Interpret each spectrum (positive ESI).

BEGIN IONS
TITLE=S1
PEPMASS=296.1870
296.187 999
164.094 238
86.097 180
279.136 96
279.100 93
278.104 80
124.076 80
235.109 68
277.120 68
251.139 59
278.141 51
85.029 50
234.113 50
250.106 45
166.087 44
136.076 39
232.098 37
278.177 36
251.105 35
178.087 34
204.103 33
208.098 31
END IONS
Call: Ion formula probably C16H26NO4+. Elutes at 3.1 min.

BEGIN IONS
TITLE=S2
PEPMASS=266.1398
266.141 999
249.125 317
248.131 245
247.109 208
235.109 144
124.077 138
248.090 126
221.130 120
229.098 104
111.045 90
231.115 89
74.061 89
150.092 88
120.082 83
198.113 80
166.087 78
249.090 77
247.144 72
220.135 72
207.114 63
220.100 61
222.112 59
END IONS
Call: Ion formula probably C14H20NO4+. Elutes at 3.1 min.

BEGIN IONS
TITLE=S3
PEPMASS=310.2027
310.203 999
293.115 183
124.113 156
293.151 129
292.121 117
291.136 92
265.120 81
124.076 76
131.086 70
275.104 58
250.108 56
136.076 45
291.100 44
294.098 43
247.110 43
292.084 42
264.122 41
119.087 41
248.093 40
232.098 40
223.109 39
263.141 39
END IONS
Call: Small ions: 131.086 C10H11+, 124.113 C8H14N+, 119.087 C9H11+. Elutes at 3.2 min.

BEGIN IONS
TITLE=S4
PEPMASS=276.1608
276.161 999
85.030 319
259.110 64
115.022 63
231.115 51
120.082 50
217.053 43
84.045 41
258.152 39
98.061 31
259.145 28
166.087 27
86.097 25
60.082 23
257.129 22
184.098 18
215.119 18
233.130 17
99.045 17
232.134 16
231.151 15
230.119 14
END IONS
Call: Ion formula probably C16H22NO3+. Estimated probability 0.67. Elutes at 3.2 min.
Peaks: 60.082 C3H10N+; 84.045 C4H6NO+; 85.030 C4H5O2+; 86.097 C5H12N+; 98.061 C5H8NO+; 99.045 C5H7O2+; 120.082 C8H10N+; 166.087 C9H12NO2+; 184.098 C9H14NO3+; 230.119 C14H16NO2+; 232.134 C14H18NO2+; 258.152 C16H20NO2+; 276.161 C16H22NO3+ (precursor)

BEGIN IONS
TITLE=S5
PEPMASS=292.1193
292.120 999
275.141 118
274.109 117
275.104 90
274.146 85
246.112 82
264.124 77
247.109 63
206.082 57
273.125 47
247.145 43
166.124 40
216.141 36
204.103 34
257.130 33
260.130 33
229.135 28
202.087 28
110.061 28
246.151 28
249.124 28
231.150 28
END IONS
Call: Ion formula C15H18NO5+; adduct and structure open. A better scan would help confirm this. Elutes at 3.1 min.

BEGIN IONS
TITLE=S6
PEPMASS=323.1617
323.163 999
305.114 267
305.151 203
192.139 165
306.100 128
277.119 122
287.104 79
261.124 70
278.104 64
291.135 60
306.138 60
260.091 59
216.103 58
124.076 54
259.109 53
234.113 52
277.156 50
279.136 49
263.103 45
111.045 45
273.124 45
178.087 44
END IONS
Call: Likely formula C16H22N2O5 ([M+H]+, ion C16H23N2O5+). Class: Carboxylic acids and derivatives. A better scan would help confirm this. Estimated probability 0.93. Elutes at 3.1 min.
Structure candidates for C16H22N2O5 [M+H]+, most likely first: 17% COC(=O)C(N)CCC(=O)NC(Cc1ccccc1)C(=O)OC (in silico); 83% not listed
Peaks: 111.045 C6H7O2+; 124.076 C7H10NO+; 178.087 C10H12NO2+; 192.139 C12H18NO+; 216.103 C13H14NO2+; 234.113 C13H16NO3+; 259.109 C14H15N2O3+; 261.124 C14H17N2O3+; 263.103 C13H15N2O4+; 273.124 C15H17N2O3+; 277.119 C14H17N2O4+; 277.156 C15H21N2O3+; 278.104 C14H16NO5+; 279.136 C14H19N2O4+; 291.135 C15H19N2O4+; 305.151 C16H21N2O4+; 323.163 C16H23N2O5+ (precursor)

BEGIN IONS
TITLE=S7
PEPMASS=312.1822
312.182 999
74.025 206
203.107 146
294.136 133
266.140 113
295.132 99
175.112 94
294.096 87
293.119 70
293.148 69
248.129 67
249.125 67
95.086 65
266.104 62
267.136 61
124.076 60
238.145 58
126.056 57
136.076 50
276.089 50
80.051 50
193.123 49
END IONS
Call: Ion formula probably C16H26NO5+. Estimated probability 0.82. Elutes at 3.1 min.
Peaks: 74.025 C2H4NO2+; 80.051 C5H6N+; 95.086 C7H11+; 124.076 C7H10NO+; 126.056 C6H8NO2+; 136.076 C8H10NO+; 175.112 C12H15O+; 193.123 C12H17O2+; 203.107 C13H15O2+; 238.145 C13H20NO3+; 248.129 C14H18NO3+; 266.140 C14H20NO4+; 312.182 C16H26NO5+ (precursor)

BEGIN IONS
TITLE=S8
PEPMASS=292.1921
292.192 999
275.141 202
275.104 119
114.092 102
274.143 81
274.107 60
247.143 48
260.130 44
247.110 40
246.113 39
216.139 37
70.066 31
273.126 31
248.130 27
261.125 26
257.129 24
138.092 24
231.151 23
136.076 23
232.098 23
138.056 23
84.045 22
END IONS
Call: Small ions: 138.092 C8H12NO+, 84.045 C4H6NO+, 70.066 C4H8N+. Often a marker: 70.066 (proline immonium); isomers are possible. Elutes at 3.2 min.

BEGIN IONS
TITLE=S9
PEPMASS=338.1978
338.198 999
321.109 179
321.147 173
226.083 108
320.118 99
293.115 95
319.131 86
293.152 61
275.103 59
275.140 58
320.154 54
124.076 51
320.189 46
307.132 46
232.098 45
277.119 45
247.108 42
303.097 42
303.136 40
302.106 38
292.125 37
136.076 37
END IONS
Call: Ion formula probably C18H28NO5+. Another ion of the same compound would help confirm this. Elutes at 3.1 min.

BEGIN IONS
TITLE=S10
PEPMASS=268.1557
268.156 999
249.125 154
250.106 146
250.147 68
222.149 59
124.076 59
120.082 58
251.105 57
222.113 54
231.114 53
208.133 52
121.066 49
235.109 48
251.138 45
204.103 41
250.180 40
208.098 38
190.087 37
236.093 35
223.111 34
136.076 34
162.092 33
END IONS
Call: Likely formula C14H21NO4 ([M+H]+, ion C14H22NO4+). Estimated probability 0.77. Elutes at 3.2 min.
Peaks: 120.082 C8H10N+; 121.066 C8H9O+; 124.076 C7H10NO+; 136.076 C8H10NO+; 162.092 C10H12NO+; 190.087 C11H12NO2+; 204.103 C12H14NO2+; 208.098 C11H14NO3+; 222.113 C12H16NO3+; 222.149 C13H20NO2+; 250.147 C14H20NO3+; 268.156 C14H22NO4+ (precursor)

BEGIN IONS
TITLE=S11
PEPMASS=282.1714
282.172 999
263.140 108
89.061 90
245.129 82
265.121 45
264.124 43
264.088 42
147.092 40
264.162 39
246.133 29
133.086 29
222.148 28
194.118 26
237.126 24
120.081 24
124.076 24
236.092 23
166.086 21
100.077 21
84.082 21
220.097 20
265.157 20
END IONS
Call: Ion formula probably C15H24NO4+. Estimated probability 0.52. Elutes at 3.2 min.
Peaks: 84.082 C5H10N+; 100.077 C5H10NO+; 120.081 C8H10N+; 124.076 C7H10NO+; 166.086 C9H12NO2+; 194.118 C11H16NO2+; 220.097 C12H14NO3+; 264.162 C15H22NO3+; 282.172 C15H24NO4+ (precursor)

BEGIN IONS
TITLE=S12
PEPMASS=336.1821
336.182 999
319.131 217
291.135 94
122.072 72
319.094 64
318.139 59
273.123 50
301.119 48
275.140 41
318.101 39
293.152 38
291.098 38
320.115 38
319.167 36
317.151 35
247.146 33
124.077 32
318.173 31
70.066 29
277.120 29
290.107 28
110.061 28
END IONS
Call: Ion formula probably C18H26NO5+. A better scan would help confirm this. Elutes at 3.1 min.

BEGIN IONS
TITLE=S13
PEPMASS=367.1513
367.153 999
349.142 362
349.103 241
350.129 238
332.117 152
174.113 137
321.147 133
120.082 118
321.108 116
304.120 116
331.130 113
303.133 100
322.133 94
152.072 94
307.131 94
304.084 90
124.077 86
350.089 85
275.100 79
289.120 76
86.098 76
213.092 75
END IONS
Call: Ion formula probably C17H23N2O7+. A better scan would help confirm this. Estimated probability 0.82. Elutes at 3.2 min.
Peaks: 86.098 C5H12N+; 120.082 C8H10N+; 124.077 C7H10NO+; 152.072 C8H10NO2+; 174.113 C8H16NO3+; 213.092 C14H13O2+; 275.100 C11H17NO7+•; 289.120 C15H17N2O4+; 303.133 C13H21NO7+•; 304.084 C15H14NO6+; 304.120 C16H18NO5+; 307.131 C15H19N2O5+; 321.147 C16H21N2O5+; 331.130 C17H19N2O5+; 332.117 C17H18NO6+; 349.142 C17H21N2O6+; 367.153 C17H23N2O7+ (precursor)

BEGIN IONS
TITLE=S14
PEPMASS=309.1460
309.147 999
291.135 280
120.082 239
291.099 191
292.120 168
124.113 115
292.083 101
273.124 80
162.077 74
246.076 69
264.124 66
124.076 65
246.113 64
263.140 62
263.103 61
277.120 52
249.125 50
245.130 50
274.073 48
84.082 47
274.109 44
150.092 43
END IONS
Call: Likely formula C15H20N2O5 ([M+H]+, ion C15H21N2O5+). Estimated probability 0.79. Elutes at 3.2 min.
Peaks: 84.082 C5H10N+; 120.082 C8H10N+; 124.076 C7H10NO+; 124.113 C8H14N+; 150.092 C9H12NO+; 162.077 C6H12NO4+; 245.130 C14H17N2O2+; 246.113 C14H16NO3+; 249.125 C13H17N2O3+; 263.103 C13H15N2O4+; 263.140 C14H19N2O3+; 264.124 C14H18NO4+; 273.124 C15H17N2O3+; 274.109 C15H16NO4+; 277.120 C14H17N2O4+; 291.135 C15H19N2O4+; 292.120 C15H18NO5+; 309.147 C15H21N2O5+ (precursor)

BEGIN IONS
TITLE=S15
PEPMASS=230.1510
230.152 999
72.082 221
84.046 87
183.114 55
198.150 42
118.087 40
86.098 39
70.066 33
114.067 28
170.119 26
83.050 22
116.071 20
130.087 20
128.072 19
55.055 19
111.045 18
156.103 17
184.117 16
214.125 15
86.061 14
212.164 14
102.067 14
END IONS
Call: Small ions: 156.103 C8H14NO2+, 128.072 C6H10NO2+, 118.087 C5H12NO2+, 116.071 C5H10NO2+, 111.045 C6H7O2+, 86.098 C5H12N+, 86.061 C4H8NO+, 84.046 C4H6NO+, 83.050 C5H7O+, 72.082 C4H10N+, 70.066 C4H8N+, 55.055 C4H7+. Often a marker: 86.098 (leucine or isoleucine immonium), 84.046 (glutamate or glutamine fragment); isomers are possible. Ranked ion formulas (unconfirmed): C10H20N3O3+ (score 0.32, explains 84%). Elutes at 3.1 min.

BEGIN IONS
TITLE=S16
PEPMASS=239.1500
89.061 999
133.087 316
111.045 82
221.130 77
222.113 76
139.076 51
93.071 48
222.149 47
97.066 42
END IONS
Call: Likely pentaethylene glycol, OCCOCCOCCOCCOCCO (C10H22O6, [M+H]+). Estimated probability 0.75. Elutes at 3.1 min.
Structure candidates for C10H22O6 [M+H]+, most likely first: 75% pentaethylene glycol, OCCOCCOCCOCCOCCO; 25% not listed
Peaks: 89.061 C4H9O2+ from *CCOCCO; 93.071 C7H9+; 97.066 C6H9O+; 111.045 C6H7O2+; 139.076 C8H11O2+

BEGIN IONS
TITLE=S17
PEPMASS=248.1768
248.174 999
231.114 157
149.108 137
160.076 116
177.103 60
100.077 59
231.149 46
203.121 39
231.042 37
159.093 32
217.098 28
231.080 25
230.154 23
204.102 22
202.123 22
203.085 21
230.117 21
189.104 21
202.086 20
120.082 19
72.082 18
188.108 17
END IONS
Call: Precursor loses C3H9N to 189.104. Small ions: 159.093 C10H11N2+, 149.108 C9H13N2+, 120.082 C8H10N+, 100.077 C5H10NO+, 72.082 C4H10N+. Often a marker: 159.093 (tryptophan immonium); isomers are possible. Elutes at 3.2 min.

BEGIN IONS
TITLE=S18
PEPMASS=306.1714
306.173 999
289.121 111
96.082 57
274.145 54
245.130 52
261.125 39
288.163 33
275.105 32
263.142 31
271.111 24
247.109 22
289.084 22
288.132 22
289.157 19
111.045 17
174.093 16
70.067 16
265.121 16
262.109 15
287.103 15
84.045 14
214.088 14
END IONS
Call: Ion formula C17H24NO4+; adduct and structure open. A better scan would help confirm this. Elutes at 3.1 min.

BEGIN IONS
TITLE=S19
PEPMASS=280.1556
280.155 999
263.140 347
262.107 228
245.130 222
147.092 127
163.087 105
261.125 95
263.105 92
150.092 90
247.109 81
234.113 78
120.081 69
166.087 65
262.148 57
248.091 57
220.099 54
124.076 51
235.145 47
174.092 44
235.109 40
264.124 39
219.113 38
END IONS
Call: Ion formula probably C15H22NO4+. Elutes at 3.2 min.

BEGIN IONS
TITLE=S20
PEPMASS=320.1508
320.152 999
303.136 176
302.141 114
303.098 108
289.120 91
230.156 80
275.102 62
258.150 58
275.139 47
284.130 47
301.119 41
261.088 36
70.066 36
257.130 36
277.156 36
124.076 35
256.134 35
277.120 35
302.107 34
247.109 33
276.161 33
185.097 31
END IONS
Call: Likely formula C17H21NO5 ([M+H]+, ion C17H22NO5+). Elutes at 3.2 min.

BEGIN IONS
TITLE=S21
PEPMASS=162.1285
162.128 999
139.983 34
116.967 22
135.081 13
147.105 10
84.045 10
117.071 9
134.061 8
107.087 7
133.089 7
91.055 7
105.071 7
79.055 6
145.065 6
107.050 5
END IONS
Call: Ion formula C11H16N+; adduct and structure open. Elutes at 3.1 min.

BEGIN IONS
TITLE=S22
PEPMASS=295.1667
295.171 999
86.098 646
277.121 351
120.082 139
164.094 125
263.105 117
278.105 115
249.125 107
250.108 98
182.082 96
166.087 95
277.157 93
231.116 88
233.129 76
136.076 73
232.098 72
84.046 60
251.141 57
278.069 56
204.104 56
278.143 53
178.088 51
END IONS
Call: Precursor loses H2O to 277.157, C2H7N to 250.108, C2H6O to 249.125. Small ions: 120.082 C8H10N+, 86.098 C5H12N+, 84.046 C4H6NO+. Often a marker: 120.082 (phenylalanine immonium), 86.098 (leucine or isoleucine immonium); isomers are possible. Elutes at 3.2 min.

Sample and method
Source given for the study: environmental samples
Preparation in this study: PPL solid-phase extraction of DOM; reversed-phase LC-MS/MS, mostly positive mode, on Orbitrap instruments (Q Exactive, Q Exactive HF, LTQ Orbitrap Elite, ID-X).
Run details: material: algae extract 45% in marine DOM; extract: PPL solid-phase extraction; method: laboratory 12
Study: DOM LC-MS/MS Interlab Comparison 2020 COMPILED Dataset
